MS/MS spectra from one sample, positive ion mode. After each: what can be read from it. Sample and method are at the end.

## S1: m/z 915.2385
- 127.0384;24 [C6H7O3+]
- 145.0505;11 [C6H9O4+]
- 165.0526;6 [C9H9O3+]
- 229.0569;9
- 250.9041;8
- 271.0782;10 [C12H15O7+]
- 303.0490;100 [C15H11O7+]
- 304.0517;25
- 433.1307;9
- 433.9467;12
- 436.9394;7
- 444.8764;9
- 451.9473;7
- 618.6336;6
- 657.8464;6
- 677.9937;13
- 753.2183;9 [C34H41O19+]
- 789.9828;11
Result: Tentatively O=c1c(OC2OC(CO)C(O)C(O)C2OC2OC(CO)C(O)C(O)C2OC2OC(CO)C(O)C(O)C2OC2OC(CO)C(O)C(O)C2O)c(-c2ccc(O)c(O)c2)oc2cc(O)cc(O)c12 or a related isomer (C39H50O27, [M+H-2H2O]+). Likely class: Flavonoids. Elutes at 2.6 min.

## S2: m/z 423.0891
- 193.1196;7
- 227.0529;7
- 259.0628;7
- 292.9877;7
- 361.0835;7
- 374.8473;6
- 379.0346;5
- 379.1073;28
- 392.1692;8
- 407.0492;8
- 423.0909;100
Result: Best ion formula, uncertain: C17H20NaO11+. This scan alone may not settle the call. Elutes at 2.5 min.

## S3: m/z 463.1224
- 230.0952;4
- 272.0606;4
- 299.0494;4
- 302.0765;4
- 312.8591;4
- 313.0694;13 [C17H13O6+]
- 314.0850;4
- 328.0623;4
- 334.8198;5
- 343.0803;30 [C18H15O7+]
- 344.0831;10
- 354.3978;4
- 397.0829;5
- 411.0460;4
- 414.3942;5
- 427.0910;9
- 445.1109;29 [C22H21O10+]
- 463.1230;100 [C22H23O11+ precursor]
Result: Best ion formula, uncertain: C22H23O11+. Likely class: Flavonoids. Elutes at 2.5 min.

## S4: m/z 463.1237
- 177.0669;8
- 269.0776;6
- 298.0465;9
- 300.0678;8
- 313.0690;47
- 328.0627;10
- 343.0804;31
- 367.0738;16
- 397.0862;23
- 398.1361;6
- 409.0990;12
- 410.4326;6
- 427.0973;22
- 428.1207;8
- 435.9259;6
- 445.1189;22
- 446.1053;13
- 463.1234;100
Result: The ion is C22H23O11+. Elutes at 2.5 min.

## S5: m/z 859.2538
- 127.0434;16
- 145.0495;12 [C6H9O4+]
- 149.0292;12
- 153.0159;17
- 177.0518;18
- 195.0270;56 [C9H7O5+]
- 303.0834;100 [C16H15O6+]
- 304.0765;16
- 304.1255;20
- 345.1079;15 [C22H17O4+]
- 369.1103;23 [C24H17O4+]
- 377.1046;18 [C15H21O11+]
- 431.1295;24
- 447.1310;14
- 449.1349;22
- 465.1388;38
- 473.1360;13 [C13H29O18+]
- 551.1412;32
Result: Best ion formula, uncertain: C37H47O23+. This scan alone may not settle the call. Elutes at 2.5 min.

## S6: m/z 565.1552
- 219.1310;6
- 283.0627;23 [C9H15O10+]
- 295.0603;9 [C17H11O5+]
- 298.0823;7
- 313.0672;41 [C17H13O6+]
- 314.0706;15
- 325.0700;7 [C18H13O6+]
- 337.0698;5 [C19H13O6+]
- 341.0660;6 [C18H13O7+]
- 343.0770;8 [C18H15O7+]
- 379.0685;11
- 387.0479;6
- 394.0739;6
- 397.0865;10 [C21H17O8+]
- 415.0978;36 [C21H19O9+]
- 433.1192;49
- 434.1184;6
- 565.1534;100 [C26H29O14+ precursor]
Result: C26H29O14+; most likely C26H28O14 as [M+H]+. No structure assigned. Elutes at 2.3 min.

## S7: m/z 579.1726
- 271.0602;100 [C15H11O5+]
- 272.0636;16
- 433.1122;61 [C21H21O10+]
- 434.1154;11
- 579.1718;30 [C27H31O14+ precursor]
Result: Tentatively Isorhoifolin, CC1OC(OCC2OC(Oc3cc(O)c4c(=O)cc(-c5ccc(O)cc5)oc4c3)C(O)C(O)C2O)C(O)C(O)C1O or a related isomer (C27H30O14, [M+H]+). Elutes at 2.6 min.
Ranked candidates for C27H30O14 [M+H]+: Isorhoifolin, CC1OC(OCC2OC(Oc3cc(O)c4c(=O)cc(-c5ccc(O)cc5)oc4c3)C(O)C(O)C2O)C(O)C(O)C1O (68%); something else (32%)

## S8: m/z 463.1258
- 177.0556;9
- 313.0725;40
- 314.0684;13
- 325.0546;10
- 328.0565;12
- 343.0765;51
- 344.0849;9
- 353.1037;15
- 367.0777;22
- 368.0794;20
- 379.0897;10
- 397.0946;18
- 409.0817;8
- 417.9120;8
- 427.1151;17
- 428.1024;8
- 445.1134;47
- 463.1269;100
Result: Losses from the precursor: H2O to 445.1134. Elutes at 2.5 min.

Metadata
Sample origin: Citrus sinensis
Instrument: maXis 4G
Study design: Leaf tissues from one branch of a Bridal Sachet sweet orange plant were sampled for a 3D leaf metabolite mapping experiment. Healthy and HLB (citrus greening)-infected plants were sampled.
Sample: material: leaf; extract: ethanol (100%)
Title: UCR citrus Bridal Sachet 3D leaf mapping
Tags: citrus, orange, HLB, greening, leaf
